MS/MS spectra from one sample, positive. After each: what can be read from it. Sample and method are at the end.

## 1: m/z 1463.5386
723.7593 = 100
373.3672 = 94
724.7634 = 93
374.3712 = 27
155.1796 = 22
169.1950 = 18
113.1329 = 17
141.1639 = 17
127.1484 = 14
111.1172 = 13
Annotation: The ion is C96H200NO6+. This ion alone may not settle the call. Much of the strong signal is not assigned to this ion. It comes off at 2518 s.

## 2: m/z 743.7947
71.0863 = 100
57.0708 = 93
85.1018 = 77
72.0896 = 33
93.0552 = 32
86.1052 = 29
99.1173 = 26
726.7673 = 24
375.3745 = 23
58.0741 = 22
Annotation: Small ions: 99.1173 C7H15+, 93.0552 C3H9O3+, 85.1018 C6H13+, 71.0863 C5H11+. It comes off at 2518 s.

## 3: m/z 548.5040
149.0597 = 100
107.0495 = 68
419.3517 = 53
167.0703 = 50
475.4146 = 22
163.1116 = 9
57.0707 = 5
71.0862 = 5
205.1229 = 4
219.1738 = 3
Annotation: Main product ions: 167.0703 C9H11O3+, 163.1116 C11H15O+, 149.0597 C9H9O2+, 107.0495 C7H7O+, 71.0862 C5H11+, 57.0707 C4H9+. [M+NH4]+ of C35H62O3; probably Irganox 1076, CCCCCCCCCCCCCCCCCCOC(=O)CCc1cc(C(C)(C)C)c(O)c(C(C)(C)C)c1 or a near isomer. Likely class: Fatty Acyls. (p = 0.73). It comes off at 2522 s.
Possible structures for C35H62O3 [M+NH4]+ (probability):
  0.73 Irganox 1076, CCCCCCCCCCCCCCCCCCOC(=O)CCc1cc(C(C)(C)C)c(O)c(C(C)(C)C)c1
  0.05 octadecyl 3-(2,3-ditert-butyl-4-hydroxyphenyl)propanoate, CCCCCCCCCCCCCCCCCCOC(=O)CCc1ccc(O)c(C(C)(C)C)c1C(C)(C)C
  0.22 other

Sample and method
Sample origin: Natronolimnobius baerhuensis
Mass spectrometer: Q Exactive
Sample metadata: strain: JCM 12253; material: archaeal cells, intact polar lipids
Data set: Lipidome of archaea From Hypersaline Lakes1
Keywords: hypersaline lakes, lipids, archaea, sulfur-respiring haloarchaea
